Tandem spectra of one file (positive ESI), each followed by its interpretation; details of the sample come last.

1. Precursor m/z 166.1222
[108.0803 <1> = C7H10N+ loss of C3H6O, 120.0803 <1> = C8H10N+ loss of C2H6O, 134.0959 <11> = C9H12N+ loss of CH4O, 135.0800 <1> = C9H11O+ loss of CH5N, 142.9664 <1>, 148.0753 <1>, 148.1115 <7> = C10H14N+ loss of H2O, 149.0955 <1> = C10H13O+ loss of NH3, 166.1219 <100> = C10H16NO+ precursor]
Best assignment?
Composition C10H16NO+; not identified further. A better scan would help confirm this. Estimated probability 0.97. RT 38 s.

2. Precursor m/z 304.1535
[182.1170 <87> = C10H16NO2+, 304.1540 <100> = C17H22NO4+ precursor]
What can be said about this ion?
[M+H]+ of C17H21NO4, probably Cocaine, COC(=O)C1C(OC(=O)c2ccccc2)CC2CCC1N2C. Class: Benzene and substituted derivatives. Estimated probability 0.88. RT 254 s.
Ranked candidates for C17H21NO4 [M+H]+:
  Cocaine, COC(=O)C1C(OC(=O)c2ccccc2)CC2CCC1N2C (0.88)
  something else (0.12)

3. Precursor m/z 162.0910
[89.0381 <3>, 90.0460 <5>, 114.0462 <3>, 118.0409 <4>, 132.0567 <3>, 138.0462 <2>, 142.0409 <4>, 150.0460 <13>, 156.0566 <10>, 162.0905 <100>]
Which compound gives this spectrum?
Tentative composition C10H12NO+. RT 299 s.

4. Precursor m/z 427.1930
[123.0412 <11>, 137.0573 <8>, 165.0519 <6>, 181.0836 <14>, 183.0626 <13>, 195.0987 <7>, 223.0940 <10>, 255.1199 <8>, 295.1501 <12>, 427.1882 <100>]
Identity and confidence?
Losses from the precursor: C5H8O4 to 295.1501. No formula scored well. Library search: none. RT 360 s.

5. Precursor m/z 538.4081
[95.0850 <26> = C7H11+, 109.1001 <11> = C8H13+, 156.1015 <81> = C8H14NO2+, 278.2092 <28>, 338.2314 <100> = C19H32NO4+, 421.0545 <8>, 484.3732 <17>, 502.3865 <85> = C31H52NO4+ loss of 2 H2O, 520.3964 <48> = C31H54NO5+ loss of H2O, 538.4070 <22> = C31H56NO6+ precursor]
Which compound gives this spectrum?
Ion C31H56NO6+, likely [M+H]+ of C31H55NO6; structure open. Estimated probability 0.77. RT 412 s.

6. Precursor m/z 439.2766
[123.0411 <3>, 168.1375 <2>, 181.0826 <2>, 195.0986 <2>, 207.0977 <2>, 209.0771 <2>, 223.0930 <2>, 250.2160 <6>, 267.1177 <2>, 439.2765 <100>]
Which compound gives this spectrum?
Low-mass fragments fit 168.1375 C10H18NO+. No formula scored well. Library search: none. RT 414 s.

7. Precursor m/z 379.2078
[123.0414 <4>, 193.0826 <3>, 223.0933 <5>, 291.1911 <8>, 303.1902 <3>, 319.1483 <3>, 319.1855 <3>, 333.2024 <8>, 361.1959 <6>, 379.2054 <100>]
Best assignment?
Losses from the precursor: CH2O2 to 333.2024. No formula scored well. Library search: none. RT 421 s.

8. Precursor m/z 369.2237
[81.0694 <3> = C6H9+, 95.0849 <9> = C7H11+, 109.1007 <7> = C8H13+, 123.0794 <4> = C8H11O+, 137.0583 <3> = C8H9O2+, 173.1158 <5> = C9H17O3+, 185.1133 <4> = C8H18NaO3+, 197.0776 <8> = C8H14NaO4+, 337.1066 <3>, 369.2229 <100> = C18H34NaO6+ precursor]
What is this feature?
Tentative composition C18H34NaO6+. Estimated probability 0.84. RT 446 s.
Ranked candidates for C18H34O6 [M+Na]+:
  Sorbitan monolaurate, CCCCCCCCCCCC(=O)OCC(O)C1OCC(O)C1O (0.34)
  Phloionic acid, O=C(O)CCCCCCCC(O)C(O)CCCCCCCC(=O)O (0.06)
  something else (0.60)

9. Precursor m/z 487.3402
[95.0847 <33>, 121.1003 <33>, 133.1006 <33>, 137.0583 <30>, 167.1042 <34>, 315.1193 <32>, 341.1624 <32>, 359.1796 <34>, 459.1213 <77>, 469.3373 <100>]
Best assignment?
Composition C30H47O5+; not identified further. RT 506 s.

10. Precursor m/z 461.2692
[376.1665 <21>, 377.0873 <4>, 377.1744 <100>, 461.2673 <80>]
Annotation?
Ranked ion formulas (unconfirmed): C31H33N4+ 0.18. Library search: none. RT 520 s.

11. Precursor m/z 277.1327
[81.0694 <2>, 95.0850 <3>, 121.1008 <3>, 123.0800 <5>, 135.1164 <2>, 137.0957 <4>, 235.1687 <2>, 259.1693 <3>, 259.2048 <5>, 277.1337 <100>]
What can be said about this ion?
Low-mass fragments fit 137.0957 C9H13O+, 135.1164 C10H15+, 123.0800 C8H11O+, 121.1008 C9H13+, 95.0850 C7H11+, 81.0694 C6H9+. No formula scored well. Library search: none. RT 534 s.

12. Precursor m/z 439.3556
[95.0853 <5> = C7H11+, 109.1008 <6> = C8H13+, 135.1166 <5> = C10H15+, 147.1165 <4> = C11H15+, 149.1324 <5> = C11H17+, 161.1326 <5> = C12H17+, 299.2362 <4> = C21H31O+, 403.3340 <6> = C30H43+ loss of 2 H2O, 421.3470 <34>, 439.3578 <100> = C30H47O2+ precursor]
Which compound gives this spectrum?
Composition C30H47O2+; not identified further. Estimated probability 1.00. RT 580 s.

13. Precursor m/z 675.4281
[78.9531 <2>, 184.0740 <3> = C10H8N4+•, 476.2710 <12> = C23H39N3NaO6+, 490.2849 <3>, 548.3232 <4>, 562.3419 <3>, 581.4250 <2> = C31H57N4O6+ loss of C3H3NaO2, 589.3538 <14> = C29H50N4NaO7+ loss of C5H10O, 603.3693 <15> = C30H52N4NaO7+ loss of C4H8O, 675.4274 <100> = C34H60N4NaO8+ precursor]
What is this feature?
Ion C34H60N4NaO8+, likely [M+Na]+ of C34H60N4O8; structure open. Class: Peptidomimetics. A better scan would help confirm this. Estimated probability 0.90. RT 626 s.
Ranked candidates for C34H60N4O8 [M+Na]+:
  CC(C)CC1NC(=O)C(C(C)C)NC(=O)C(C(C)C)OC(=O)C(CC(C)C)N(C)C(=O)C(C(C)C)NC(=O)C(CC(C)C)OC1=O (0.05)
  Sporidesmolide II, CCC(C)C1N=C(O)C(C(C)C)OC(=O)C(CC(C)C)N(C)C(=O)C(C(C)C)N=C(O)C(C(C)C)OC(=O)C(CC(C)C)N=C1O (0.04)
  CC(C)CC1C(=O)OC(C(C)C)C(=O)NC(C(C)C)C(=O)N(C)C(CC(C)C)C(=O)OC(C(C)C)C(=O)NC(C(C)C)C(=O)N1C (in silico) (0.03)
  CCC(C)C1C(=O)OC(C(C)C)C(=O)NC(C(C)C)C(=O)N(C)C(CC(C)C)C(=O)OC(C(C)C)C(=O)NC(C(C)C)C(=O)N1C (in silico) (0.03)
  something else (0.85)

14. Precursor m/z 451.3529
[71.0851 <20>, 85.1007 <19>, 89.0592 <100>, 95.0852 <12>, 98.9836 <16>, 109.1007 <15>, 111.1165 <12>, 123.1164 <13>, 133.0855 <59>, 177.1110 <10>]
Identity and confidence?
Low-mass fragments fit 133.0855 C6H13O3+, 123.1164 C9H15+, 111.1165 C8H15+, 109.1007 C8H13+, 95.0852 C7H11+, 89.0592 C4H9O2+, 85.1007 C6H13+, 71.0851 C5H11+. Ranked ion formulas (unconfirmed): C24H52O5P+ 0.11. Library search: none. RT 651 s.

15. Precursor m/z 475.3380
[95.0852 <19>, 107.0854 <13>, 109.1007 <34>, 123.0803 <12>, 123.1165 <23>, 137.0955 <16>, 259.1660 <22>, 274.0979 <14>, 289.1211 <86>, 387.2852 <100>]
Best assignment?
Low-mass fragments fit 137.0955 C9H13O+, 123.1165 C9H15+, 123.0803 C8H11O+, 109.1007 C8H13+, 107.0854 C8H11+, 95.0852 C7H11+. No formula scored well. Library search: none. RT 662 s.

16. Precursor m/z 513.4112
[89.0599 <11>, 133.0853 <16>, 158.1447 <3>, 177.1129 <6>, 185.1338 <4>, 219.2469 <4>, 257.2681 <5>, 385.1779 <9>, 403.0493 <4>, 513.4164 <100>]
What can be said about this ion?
Low-mass fragments fit 133.0853 C6H13O3+, 89.0599 C4H9O2+. No formula scored well. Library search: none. RT 703 s.

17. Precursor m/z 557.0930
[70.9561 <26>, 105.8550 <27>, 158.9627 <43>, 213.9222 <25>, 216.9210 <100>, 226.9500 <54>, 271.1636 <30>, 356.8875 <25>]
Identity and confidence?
Likely inorganic or metal-containing ion. Estimated probability 0.65. RT 760 s.

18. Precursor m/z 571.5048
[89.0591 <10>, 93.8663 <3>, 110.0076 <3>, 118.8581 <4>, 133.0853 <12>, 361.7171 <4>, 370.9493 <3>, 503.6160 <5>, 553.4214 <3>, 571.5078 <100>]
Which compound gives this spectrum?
Low-mass fragments fit 133.0853 C6H13O3+, 89.0591 C4H9O2+. No formula scored well. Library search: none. RT 771 s.

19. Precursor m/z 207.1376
[147.1157 <13> = C11H15+ loss of C2H4O2, 161.0952 <12> = C11H13O+ loss of C2H6O, 161.1316 <11> = C12H17+ loss of CH2O2, 165.0901 <9> = C10H13O2+ loss of C3H6, 179.1060 <9> = C11H15O2+ loss of C2H4, 189.0543 <15>, 189.0907 <19>, 189.1266 <14> = C13H17O+ loss of H2O, 189.1624 <10>, 207.1361 <100> = C13H19O2+ precursor]
Identity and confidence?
Composition C13H19O2+; not identified further. Estimated probability 1.00. RT 896 s.

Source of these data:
Source given for the study: environmental samples
Acquired on: LTQ Orbitrap Elite
Material: sea spray aerosol on filter
Project: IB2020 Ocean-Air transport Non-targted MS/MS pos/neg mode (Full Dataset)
